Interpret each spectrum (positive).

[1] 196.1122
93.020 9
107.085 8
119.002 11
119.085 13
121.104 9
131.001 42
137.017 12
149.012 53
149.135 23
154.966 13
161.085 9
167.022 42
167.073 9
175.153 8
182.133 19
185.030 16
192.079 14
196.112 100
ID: Tentative composition C14H14N+. May be an in-source fragment. Some main peaks are unassigned, so the spectrum may be mixed. RT 8.5 min.

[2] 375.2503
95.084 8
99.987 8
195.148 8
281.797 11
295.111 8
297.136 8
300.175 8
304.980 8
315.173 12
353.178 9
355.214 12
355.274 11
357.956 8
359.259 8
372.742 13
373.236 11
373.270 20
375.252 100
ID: Tentative composition C21H36NaO4+. A better scan would help confirm this. RT 8.5 min.

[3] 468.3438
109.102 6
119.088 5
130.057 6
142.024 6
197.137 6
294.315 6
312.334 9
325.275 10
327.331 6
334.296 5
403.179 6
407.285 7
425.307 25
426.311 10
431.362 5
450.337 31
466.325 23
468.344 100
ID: Ion formula C23H51NO6P+; adduct and structure open. A better scan would help confirm this. RT 8.5 min.

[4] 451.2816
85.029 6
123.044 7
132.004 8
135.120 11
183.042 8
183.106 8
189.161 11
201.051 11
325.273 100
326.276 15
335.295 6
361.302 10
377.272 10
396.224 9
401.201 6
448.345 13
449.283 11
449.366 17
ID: Tentative composition C22H44O7P+. RT 8.5 min.
Structure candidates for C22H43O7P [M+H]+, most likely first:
  CCCCCCCCC(CCCCCCCC)=C(C)C(=O)OOOP(=O)(O)OCC, p=0.22
  not listed, p=0.78
Annotated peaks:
  85.029 C4H5O2+
  123.044 C7H7O2+
  183.042 C5H12O5P+
  201.051 C5H14O6P+
  325.273 C20H37O3+ (C2H7O4P lost)

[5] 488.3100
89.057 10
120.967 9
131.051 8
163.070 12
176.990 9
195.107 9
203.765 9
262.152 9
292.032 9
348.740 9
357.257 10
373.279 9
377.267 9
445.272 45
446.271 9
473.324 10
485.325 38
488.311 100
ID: Tentative composition C23H48NNaO6P+. A better scan would help confirm this. RT 8.6 min.

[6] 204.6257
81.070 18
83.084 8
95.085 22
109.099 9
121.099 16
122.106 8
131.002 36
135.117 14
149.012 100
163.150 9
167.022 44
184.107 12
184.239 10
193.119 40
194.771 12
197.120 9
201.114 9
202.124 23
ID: No formula scored well. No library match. RT 8.6 min.

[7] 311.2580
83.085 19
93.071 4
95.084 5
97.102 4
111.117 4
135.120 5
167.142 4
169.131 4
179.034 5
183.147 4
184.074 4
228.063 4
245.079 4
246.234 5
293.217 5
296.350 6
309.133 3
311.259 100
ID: Ion formula C19H35O3+; adduct and structure open. RT 8.6 min.

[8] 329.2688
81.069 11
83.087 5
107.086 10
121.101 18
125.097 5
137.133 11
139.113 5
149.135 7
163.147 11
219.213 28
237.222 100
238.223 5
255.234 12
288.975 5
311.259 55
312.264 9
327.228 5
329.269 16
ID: Probably MG 16:1, C19H36O4, as [M+H]+. RT 8.6 min.
Annotated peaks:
  81.069 C6H9+
  107.086 C8H11+
  121.101 C9H13+
  137.133 C10H17+ (C9H20O4 lost)
  237.222 C16H29O+ (C3H8O3 lost)
  311.259 C19H35O3+ (H2O lost)
  329.269 precursor

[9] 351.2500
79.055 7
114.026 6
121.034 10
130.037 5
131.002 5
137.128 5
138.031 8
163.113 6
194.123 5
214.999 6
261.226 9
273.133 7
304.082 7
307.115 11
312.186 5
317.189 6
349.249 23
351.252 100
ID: Tentative composition C19H36NaO4+. Another ion of the same compound would help confirm this. RT 8.6 min.

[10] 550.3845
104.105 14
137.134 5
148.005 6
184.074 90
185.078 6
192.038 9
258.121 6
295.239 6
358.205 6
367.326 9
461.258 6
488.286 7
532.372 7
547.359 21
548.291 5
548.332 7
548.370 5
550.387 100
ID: A weak lead: LPC 20:1, C28H56NO7P, [M+H]+. RT 8.7 min.
Annotated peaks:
  184.074 C5H15NO4P+
  295.239 C15H36O3P+
  550.387 precursor

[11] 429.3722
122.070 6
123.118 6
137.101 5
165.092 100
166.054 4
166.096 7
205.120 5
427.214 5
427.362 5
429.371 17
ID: Tentative composition C29H49O2+. RT 8.7 min.
Annotated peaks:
  165.092 C10H13O2+
  429.371 precursor

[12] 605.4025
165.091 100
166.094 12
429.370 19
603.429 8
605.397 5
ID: Tentative composition C35H57O8+. A better scan would help confirm this. RT 8.8 min.
Annotated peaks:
  165.091 C10H13O2+
  429.370 C29H49O2+ (C6H8O6 lost)

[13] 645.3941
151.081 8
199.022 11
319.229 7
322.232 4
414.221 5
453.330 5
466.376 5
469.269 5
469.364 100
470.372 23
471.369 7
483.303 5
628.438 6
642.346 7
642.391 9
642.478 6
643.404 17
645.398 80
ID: Tentative composition C35H58NaO9+. A better scan would help confirm this. RT 8.8 min.
Annotated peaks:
  199.022 C6H8NaO6+
  469.364 C29H50NaO3+ (C6H8O6 lost)
  470.372 C29H51NaO3+•
  645.398 precursor

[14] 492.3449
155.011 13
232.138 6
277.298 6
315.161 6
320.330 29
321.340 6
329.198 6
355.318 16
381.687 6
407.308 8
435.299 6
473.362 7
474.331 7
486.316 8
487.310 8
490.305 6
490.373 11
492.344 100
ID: Tentative composition C25H51NO6P+. RT 8.8 min.

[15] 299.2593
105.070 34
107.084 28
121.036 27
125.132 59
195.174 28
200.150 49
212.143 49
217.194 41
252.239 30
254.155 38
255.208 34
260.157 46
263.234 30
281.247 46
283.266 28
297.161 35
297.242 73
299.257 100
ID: Ion formula C18H35O3+; adduct and structure open. A better scan would help confirm this. RT 8.8 min.

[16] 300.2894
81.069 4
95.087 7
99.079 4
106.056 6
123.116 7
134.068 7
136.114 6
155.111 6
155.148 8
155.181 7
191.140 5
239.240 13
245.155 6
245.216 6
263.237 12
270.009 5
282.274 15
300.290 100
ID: Tentative composition C18H38NO2+. RT 8.8 min.

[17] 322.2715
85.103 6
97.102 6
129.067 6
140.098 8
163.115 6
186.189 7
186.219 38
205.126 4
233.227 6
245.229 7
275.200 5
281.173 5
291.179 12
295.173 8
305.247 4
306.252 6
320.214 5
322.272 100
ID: Ion formula C18H37NNaO2+; adduct and structure open. Another ion of the same compound would help confirm this. RT 8.8 min.

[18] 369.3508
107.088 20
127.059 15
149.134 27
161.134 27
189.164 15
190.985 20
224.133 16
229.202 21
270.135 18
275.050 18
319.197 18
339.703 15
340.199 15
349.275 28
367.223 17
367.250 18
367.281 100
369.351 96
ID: Ion formula C27H45+; adduct and structure open. A better scan would help confirm this. Some main peaks are unassigned, so the spectrum may be mixed. RT 8.9 min.

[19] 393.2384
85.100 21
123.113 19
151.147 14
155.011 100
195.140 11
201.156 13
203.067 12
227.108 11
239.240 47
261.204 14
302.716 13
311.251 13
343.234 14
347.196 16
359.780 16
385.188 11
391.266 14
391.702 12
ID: Losses from the precursor: C2H6O to 347.196. By mass alone: 151.147 C11H19+. No formula scored well. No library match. RT 8.9 min.

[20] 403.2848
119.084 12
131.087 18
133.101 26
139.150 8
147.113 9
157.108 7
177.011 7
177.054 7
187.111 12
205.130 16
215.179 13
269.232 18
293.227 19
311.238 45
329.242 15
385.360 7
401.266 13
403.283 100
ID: Ion formula C25H39O4+; adduct and structure open. RT 8.9 min.

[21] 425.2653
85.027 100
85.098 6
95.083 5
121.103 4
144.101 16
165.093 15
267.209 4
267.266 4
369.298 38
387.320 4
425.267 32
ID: Tentative composition C25H38NaO4+. Another ion of the same compound would help confirm this. RT 8.9 min.

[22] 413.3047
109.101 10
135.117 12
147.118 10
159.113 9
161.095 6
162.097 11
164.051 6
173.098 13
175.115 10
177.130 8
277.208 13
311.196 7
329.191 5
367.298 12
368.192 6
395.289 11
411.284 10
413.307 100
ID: Tentative composition C27H41O3+. RT 8.9 min.

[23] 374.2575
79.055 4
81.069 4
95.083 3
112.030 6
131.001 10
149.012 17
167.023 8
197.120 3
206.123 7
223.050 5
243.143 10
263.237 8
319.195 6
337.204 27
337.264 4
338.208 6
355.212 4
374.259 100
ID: By mass alone: 81.069 C6H9+. No formula scored well. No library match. RT 9.0 min.

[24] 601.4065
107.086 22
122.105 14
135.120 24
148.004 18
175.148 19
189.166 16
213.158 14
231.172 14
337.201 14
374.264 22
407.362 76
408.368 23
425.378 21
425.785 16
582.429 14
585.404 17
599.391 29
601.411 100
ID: Tentative composition C36H57O7+. A better scan would help confirm this. RT 9.0 min.

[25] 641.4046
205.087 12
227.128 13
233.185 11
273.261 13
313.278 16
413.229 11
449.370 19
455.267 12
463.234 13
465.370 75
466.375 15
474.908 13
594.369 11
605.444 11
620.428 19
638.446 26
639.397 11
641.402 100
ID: Losses from the precursor: C6H8O6 to 465.370. No formula scored well. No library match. RT 9.0 min.

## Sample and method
Organism or sample type: Mus musculus
MS platform: maXis
Study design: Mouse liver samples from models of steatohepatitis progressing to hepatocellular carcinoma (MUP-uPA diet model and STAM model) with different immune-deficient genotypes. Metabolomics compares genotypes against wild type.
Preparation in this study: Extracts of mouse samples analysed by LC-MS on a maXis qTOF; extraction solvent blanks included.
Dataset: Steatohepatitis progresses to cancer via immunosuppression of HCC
